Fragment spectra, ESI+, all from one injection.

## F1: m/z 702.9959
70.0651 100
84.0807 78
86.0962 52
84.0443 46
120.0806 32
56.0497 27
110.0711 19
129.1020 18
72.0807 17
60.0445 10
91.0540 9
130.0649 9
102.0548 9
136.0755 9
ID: By mass alone: 130.0649 C9H8N+, 120.0806 C8H10N+, 110.0711 C5H8N3+, 102.0548 C4H8NO2+, 91.0540 C7H7+, 86.0962 C5H12N+, 84.0807 C5H10N+, 84.0443 C4H6NO+, 72.0807 C4H10N+, 70.0651 C4H8N+, 60.0445 C2H6NO+, 56.0497 C3H6N+. No confident formula. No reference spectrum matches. Observed at 8.9 min.

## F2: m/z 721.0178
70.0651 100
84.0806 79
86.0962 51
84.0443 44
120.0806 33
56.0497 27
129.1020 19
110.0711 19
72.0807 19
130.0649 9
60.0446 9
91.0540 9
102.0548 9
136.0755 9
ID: By mass alone: 130.0649 C9H8N+, 120.0806 C8H10N+, 110.0711 C5H8N3+, 102.0548 C4H8NO2+, 91.0540 C7H7+, 86.0962 C5H12N+, 84.0806 C5H10N+, 84.0443 C4H6NO+, 72.0807 C4H10N+, 70.0651 C4H8N+, 60.0446 C2H6NO+, 56.0497 C3H6N+. No confident formula. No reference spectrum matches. Observed at 8.9 min.

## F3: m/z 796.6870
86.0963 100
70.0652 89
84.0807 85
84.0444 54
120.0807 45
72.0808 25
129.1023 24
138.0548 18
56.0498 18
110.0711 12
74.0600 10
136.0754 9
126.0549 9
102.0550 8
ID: By mass alone: 138.0548 C7H8NO2+, 129.1023 C6H13N2O+, 126.0549 C6H8NO2+, 120.0807 C8H10N+, 110.0711 C5H8N3+, 102.0550 C4H8NO2+, 86.0963 C5H12N+, 84.0807 C5H10N+, 84.0444 C4H6NO+, 74.0600 C3H8NO+, 72.0808 C4H10N+, 70.0652 C4H8N+, 56.0498 C3H6N+. No confident formula. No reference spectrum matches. Observed at 9.0 min.

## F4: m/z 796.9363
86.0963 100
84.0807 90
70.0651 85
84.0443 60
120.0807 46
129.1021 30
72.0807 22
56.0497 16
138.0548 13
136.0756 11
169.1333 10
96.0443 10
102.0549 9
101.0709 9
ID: By mass alone: 138.0548 C7H8NO2+, 136.0756 C8H10NO+, 129.1021 C6H13N2O+, 120.0807 C8H10N+, 102.0549 C4H8NO2+, 101.0709 C4H9N2O+, 96.0443 C5H6NO+, 86.0963 C5H12N+, 84.0807 C5H10N+, 84.0443 C4H6NO+, 72.0807 C4H10N+, 70.0651 C4H8N+, 56.0497 C3H6N+. No confident formula. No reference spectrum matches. Observed at 9.0 min.

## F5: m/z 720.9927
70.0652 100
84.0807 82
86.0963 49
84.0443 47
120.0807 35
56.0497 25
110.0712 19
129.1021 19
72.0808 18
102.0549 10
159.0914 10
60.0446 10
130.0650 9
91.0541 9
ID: By mass alone: 159.0914 C10H11N2+, 130.0650 C9H8N+, 129.1021 C6H13N2O+, 120.0807 C8H10N+, 110.0712 C5H8N3+, 102.0549 C4H8NO2+, 91.0541 C7H7+, 86.0963 C5H12N+, 84.0807 C5H10N+, 84.0443 C4H6NO+, 72.0808 C4H10N+, 70.0652 C4H8N+, 60.0446 C2H6NO+, 56.0497 C3H6N+. No confident formula. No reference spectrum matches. Observed at 9.0 min.

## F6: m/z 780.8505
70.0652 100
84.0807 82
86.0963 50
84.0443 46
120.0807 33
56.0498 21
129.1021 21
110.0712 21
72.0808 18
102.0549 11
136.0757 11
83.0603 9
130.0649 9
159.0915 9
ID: By mass alone: 159.0915 C10H11N2+, 136.0757 C8H10NO+, 130.0649 C9H8N+, 129.1021 C6H13N2O+, 120.0807 C8H10N+, 110.0712 C5H8N3+, 102.0549 C4H8NO2+, 86.0963 C5H12N+, 84.0807 C5H10N+, 84.0443 C4H6NO+, 83.0603 C4H7N2+, 72.0808 C4H10N+, 70.0652 C4H8N+, 56.0498 C3H6N+. No confident formula. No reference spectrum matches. Observed at 9.0 min.

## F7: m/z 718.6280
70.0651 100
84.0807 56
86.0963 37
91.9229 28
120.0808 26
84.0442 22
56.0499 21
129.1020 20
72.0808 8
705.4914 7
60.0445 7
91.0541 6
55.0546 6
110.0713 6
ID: By mass alone: 120.0808 C8H10N+, 110.0713 C5H8N3+, 91.0541 C7H7+, 86.0963 C5H12N+, 84.0807 C5H10N+, 84.0442 C4H6NO+, 72.0808 C4H10N+, 70.0651 C4H8N+, 60.0445 C2H6NO+, 56.0499 C3H6N+, 55.0546 C4H7+. No confident formula. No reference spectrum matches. Observed at 9.0 min.

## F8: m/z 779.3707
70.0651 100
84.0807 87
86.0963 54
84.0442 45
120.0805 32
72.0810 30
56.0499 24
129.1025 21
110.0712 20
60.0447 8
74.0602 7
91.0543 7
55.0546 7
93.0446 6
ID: By mass alone: 129.1025 C6H13N2O+, 120.0805 C8H10N+, 110.0712 C5H8N3+, 93.0446 C5H5N2+, 91.0543 C7H7+, 86.0963 C5H12N+, 84.0807 C5H10N+, 84.0442 C4H6NO+, 74.0602 C3H8NO+, 72.0810 C4H10N+, 70.0651 C4H8N+, 60.0447 C2H6NO+, 56.0499 C3H6N+, 55.0546 C4H7+. No confident formula. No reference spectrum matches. Observed at 9.0 min.

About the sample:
Organism or sample type: Homo sapiens
Instrument: Q Exactive
Sample: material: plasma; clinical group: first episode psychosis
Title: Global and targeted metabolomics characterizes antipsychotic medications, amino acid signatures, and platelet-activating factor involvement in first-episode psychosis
